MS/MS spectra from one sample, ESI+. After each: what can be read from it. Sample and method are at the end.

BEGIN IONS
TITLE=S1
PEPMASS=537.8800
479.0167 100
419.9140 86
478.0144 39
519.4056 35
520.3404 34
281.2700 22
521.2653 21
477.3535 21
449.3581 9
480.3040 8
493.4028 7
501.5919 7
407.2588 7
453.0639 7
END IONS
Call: Likely inorganic or metal-containing ion. This scan alone may not settle the call. Confidence 0.78. RT 31.9 min.

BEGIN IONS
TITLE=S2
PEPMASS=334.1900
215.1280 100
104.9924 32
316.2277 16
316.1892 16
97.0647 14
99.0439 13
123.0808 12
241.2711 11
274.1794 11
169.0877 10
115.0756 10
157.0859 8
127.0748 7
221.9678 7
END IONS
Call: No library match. No formula scored well. Fragments with one fitting formula: 157.0859 C8H13O3+, 123.0808 C8H11O+, 115.0756 C6H11O2+, 99.0439 C5H7O2+, 97.0647 C6H9O+. RT 31.9 min.

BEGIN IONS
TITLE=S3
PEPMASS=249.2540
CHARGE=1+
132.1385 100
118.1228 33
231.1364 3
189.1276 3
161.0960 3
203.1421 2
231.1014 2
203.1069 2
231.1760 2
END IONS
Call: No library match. No formula scored well. Fragments with one fitting formula: 132.1385 C7H18NO+, 118.1228 C6H16NO+. RT 32.0 min.

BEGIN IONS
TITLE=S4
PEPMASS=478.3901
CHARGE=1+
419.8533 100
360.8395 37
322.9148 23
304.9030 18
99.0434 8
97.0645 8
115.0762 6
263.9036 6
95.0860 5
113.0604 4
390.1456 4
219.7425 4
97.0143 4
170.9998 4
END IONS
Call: Tentative composition C29H52NO4+. This scan alone may not settle the call. Some main peaks are unassigned, so the spectrum may be mixed. RT 32.0 min.

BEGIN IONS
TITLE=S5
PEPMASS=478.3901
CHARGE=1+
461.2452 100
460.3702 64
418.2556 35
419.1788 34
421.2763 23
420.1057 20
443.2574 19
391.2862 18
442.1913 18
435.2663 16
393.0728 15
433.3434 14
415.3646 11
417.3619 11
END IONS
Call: Tentative composition C29H52NO4+. This scan alone may not settle the call. RT 32.0 min.

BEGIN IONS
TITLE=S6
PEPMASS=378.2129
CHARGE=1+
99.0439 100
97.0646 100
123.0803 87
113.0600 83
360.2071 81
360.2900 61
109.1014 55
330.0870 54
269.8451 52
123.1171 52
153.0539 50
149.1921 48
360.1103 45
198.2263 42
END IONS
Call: Tentative composition C17H32NO8+. This scan alone may not settle the call. Confidence 0.69. RT 32.0 min.
Fragment ions: 153.0539 C8H9O3+; 123.1171 C9H15+; 123.0803 C8H11O+; 113.0600 C6H9O2+; 109.1014 C8H13+; 99.0439 C5H7O2+; 97.0646 C6H9O+

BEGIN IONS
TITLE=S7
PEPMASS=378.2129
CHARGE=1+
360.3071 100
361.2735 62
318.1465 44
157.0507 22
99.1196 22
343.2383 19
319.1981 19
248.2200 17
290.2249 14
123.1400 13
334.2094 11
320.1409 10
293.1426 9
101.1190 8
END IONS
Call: Tentative composition C17H32NO8+. This scan alone may not settle the call. RT 32.1 min.

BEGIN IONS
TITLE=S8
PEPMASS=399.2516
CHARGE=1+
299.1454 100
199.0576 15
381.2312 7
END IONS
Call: Ion formula C18H40O7P+; adduct and structure open. This scan alone may not settle the call. Some main peaks are unassigned, so the spectrum may be mixed. RT 32.1 min.

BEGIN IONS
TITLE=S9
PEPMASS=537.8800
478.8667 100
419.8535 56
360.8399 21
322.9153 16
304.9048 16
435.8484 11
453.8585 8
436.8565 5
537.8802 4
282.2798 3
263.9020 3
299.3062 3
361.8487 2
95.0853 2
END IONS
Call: Likely inorganic or metal-containing ion. Confidence 0.80. RT 32.1 min.

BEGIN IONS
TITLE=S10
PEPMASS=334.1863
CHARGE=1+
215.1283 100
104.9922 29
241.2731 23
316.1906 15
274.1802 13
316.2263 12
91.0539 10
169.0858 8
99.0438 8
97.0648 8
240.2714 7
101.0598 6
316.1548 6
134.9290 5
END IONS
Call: Tentative composition C15H28NO7+. This scan alone may not settle the call. Confidence 0.77. RT 32.1 min.
Fragment ions: 215.1283 C11H19O4+; 169.0858 C9H13O3+; 101.0598 C5H9O2+; 99.0438 C5H7O2+; 97.0648 C6H9O+; 91.0539 C7H7+

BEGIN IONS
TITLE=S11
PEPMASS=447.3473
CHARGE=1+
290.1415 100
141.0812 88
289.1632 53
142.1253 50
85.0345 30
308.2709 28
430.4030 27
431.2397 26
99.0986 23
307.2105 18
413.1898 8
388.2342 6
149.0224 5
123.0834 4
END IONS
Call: Tentative composition C28H47O4+. This scan alone may not settle the call. Some main peaks are unassigned, so the spectrum may be mixed. RT 32.2 min.

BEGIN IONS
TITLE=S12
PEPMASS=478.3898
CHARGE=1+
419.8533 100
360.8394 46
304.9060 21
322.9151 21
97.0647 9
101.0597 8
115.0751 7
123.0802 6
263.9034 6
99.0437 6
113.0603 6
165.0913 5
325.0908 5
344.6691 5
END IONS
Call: Tentative composition C29H52NO4+. This scan alone may not settle the call. Some main peaks are unassigned, so the spectrum may be mixed. RT 32.2 min.

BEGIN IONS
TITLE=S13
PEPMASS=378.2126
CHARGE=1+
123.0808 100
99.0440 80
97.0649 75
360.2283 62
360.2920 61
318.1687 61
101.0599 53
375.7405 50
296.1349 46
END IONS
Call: Tentative composition C17H32NO8+. This scan alone may not settle the call. Confidence 0.70. RT 32.3 min.
Fragment ions: 296.1349 C11H22NO8+; 123.0808 C8H11O+; 101.0599 C5H9O2+; 99.0440 C5H7O2+; 97.0649 C6H9O+

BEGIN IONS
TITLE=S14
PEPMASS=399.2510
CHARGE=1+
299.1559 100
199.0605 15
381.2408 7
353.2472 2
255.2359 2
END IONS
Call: Ion formula C18H40O7P+; adduct and structure open. This scan alone may not settle the call. Some main peaks are unassigned, so the spectrum may be mixed. RT 32.3 min.

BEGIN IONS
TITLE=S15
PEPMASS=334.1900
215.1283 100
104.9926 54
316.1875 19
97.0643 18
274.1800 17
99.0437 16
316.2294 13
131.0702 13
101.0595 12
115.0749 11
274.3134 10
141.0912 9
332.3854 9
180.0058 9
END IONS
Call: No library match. No formula scored well. Fragments with one fitting formula: 141.0912 C8H13O2+, 131.0702 C6H11O3+, 101.0595 C5H9O2+, 99.0437 C5H7O2+. RT 32.3 min.

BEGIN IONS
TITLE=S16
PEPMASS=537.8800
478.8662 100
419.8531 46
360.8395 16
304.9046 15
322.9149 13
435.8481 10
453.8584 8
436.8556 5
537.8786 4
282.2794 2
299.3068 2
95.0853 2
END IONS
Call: Likely inorganic or metal-containing ion. Confidence 0.80. RT 32.4 min.

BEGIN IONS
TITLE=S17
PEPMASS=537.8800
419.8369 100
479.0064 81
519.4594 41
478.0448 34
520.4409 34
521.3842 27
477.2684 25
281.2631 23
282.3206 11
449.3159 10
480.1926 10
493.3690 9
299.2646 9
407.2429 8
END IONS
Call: Likely inorganic or metal-containing ion. This scan alone may not settle the call. Confidence 0.73. RT 32.4 min.

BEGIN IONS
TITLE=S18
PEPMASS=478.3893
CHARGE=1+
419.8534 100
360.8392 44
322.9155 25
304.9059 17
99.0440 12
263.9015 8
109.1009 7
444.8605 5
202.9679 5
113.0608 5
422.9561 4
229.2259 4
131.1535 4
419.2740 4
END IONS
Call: Tentative composition C29H52NO4+. This scan alone may not settle the call. Some main peaks are unassigned, so the spectrum may be mixed. RT 32.4 min.

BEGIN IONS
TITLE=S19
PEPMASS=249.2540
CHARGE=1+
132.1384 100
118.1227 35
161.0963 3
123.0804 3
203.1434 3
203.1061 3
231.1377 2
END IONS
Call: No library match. No formula scored well. Fragments with one fitting formula: 132.1384 C7H18NO+, 118.1227 C6H16NO+. RT 32.5 min.

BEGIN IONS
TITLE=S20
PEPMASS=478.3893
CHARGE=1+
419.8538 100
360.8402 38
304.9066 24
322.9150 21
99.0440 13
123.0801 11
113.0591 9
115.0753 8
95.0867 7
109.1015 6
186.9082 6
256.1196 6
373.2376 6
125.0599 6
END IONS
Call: Tentative composition C29H52NO4+. This scan alone may not settle the call. Some main peaks are unassigned, so the spectrum may be mixed. RT 32.6 min.

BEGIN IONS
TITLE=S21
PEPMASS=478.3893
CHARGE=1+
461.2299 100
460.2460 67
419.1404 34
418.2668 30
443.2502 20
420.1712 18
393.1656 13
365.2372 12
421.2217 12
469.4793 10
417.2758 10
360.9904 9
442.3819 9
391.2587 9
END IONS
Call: Tentative composition C29H52NO4+. This scan alone may not settle the call. RT 32.6 min.

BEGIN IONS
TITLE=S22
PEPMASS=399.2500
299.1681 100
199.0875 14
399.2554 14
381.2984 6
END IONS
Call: Ion formula C18H40O7P+; adduct and structure open. This scan alone may not settle the call. Some main peaks are unassigned, so the spectrum may be mixed. RT 32.6 min.

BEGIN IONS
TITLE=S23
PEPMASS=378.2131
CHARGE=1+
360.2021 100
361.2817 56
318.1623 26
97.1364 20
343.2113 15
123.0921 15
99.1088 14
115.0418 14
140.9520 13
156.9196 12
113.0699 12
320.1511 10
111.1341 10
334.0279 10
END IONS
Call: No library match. No formula scored well. Mass differences fit H2O to 360.2021. Fragments with one fitting formula: 123.0921 C7H11N2+. RT 32.6 min.

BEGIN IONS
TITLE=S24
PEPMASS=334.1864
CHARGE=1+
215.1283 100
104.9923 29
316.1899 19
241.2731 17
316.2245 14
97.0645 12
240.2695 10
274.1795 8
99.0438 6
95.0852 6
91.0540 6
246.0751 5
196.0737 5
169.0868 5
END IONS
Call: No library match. Ranked ion formulas (unconfirmed): C15H28NO7+ 0.14. Fragments with one fitting formula: 99.0438 C5H7O2+, 97.0645 C6H9O+, 95.0852 C7H11+, 91.0540 C7H7+. RT 32.6 min.

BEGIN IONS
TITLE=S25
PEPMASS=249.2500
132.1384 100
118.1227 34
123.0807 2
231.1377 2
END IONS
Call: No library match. No formula scored well. RT 32.7 min.

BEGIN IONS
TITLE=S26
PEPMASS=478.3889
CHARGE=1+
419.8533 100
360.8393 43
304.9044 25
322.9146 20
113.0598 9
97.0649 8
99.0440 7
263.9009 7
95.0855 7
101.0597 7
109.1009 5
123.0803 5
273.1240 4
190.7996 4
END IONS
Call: Tentative composition C29H52NO4+. This scan alone may not settle the call. Some main peaks are unassigned, so the spectrum may be mixed. RT 32.8 min.

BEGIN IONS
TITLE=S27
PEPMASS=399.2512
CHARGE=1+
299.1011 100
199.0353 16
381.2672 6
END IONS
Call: Ion formula C18H40O7P+; adduct and structure open. This scan alone may not settle the call. Some main peaks are unassigned, so the spectrum may be mixed. RT 32.8 min.

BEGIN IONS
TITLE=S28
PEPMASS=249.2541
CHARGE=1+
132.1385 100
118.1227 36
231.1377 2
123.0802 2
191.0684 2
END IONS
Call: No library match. No formula scored well. Fragments with one fitting formula: 132.1385 C7H18NO+, 118.1227 C6H16NO+. RT 32.8 min.

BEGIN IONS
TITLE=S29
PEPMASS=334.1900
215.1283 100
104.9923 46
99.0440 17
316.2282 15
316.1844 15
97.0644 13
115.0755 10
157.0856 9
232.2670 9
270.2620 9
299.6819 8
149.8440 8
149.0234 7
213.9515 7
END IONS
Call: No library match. No formula scored well. Fragments with one fitting formula: 157.0856 C8H13O3+, 115.0755 C6H11O2+, 99.0440 C5H7O2+, 97.0644 C6H9O+. RT 32.9 min.

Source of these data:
Acquired on: LTQ Velos ETD
Run type: blank
Method: LC-MS/MS lipidomics positive mode
Study: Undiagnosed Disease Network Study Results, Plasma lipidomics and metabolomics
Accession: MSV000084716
